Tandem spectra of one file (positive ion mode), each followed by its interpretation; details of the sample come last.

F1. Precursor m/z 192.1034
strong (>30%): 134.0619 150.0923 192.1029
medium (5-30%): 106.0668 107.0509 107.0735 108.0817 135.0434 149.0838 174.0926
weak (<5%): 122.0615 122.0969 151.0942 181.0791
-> By mass alone: 150.0923 C9H12NO+, 122.0615 C7H8NO+, 108.0817 C7H10N+. Observed at 145 s.

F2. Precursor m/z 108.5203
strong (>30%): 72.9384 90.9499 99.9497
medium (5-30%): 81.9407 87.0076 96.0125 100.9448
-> Reads as inorganic or metal-containing ion. Estimated probability 0.80. Observed at 752 s.

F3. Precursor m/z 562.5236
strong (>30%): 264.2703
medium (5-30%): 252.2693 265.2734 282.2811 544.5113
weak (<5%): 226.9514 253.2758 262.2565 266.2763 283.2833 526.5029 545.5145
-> A weak lead: Cer 36:3;O2, C36H67NO3, [M+H]+. Estimated probability 0.57. Observed at 629 s.
Peak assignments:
  544.5113 C36H66NO2+ (H2O lost)
  282.2811 C18H36NO+
  264.2703 C18H34N+

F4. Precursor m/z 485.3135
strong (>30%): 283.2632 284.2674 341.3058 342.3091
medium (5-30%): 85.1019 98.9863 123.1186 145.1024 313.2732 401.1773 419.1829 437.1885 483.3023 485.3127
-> By mass alone: 145.1024 C11H13+, 85.1019 C6H13+. Observed at 410 s.

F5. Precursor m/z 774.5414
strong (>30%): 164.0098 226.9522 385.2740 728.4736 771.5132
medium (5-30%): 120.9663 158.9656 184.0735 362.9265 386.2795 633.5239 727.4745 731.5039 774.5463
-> Best ion formula, uncertain: C45H77NO7P+. Observed at 730 s.

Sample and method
Organism: Mus musculus
Acquired on: impact
Preparation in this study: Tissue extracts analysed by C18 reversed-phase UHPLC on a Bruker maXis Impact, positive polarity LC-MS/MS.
Sample: treatment: Trichomonas colonization; method: C18 RP-UHPLC positive maXis Impact; material: vagina
Tags: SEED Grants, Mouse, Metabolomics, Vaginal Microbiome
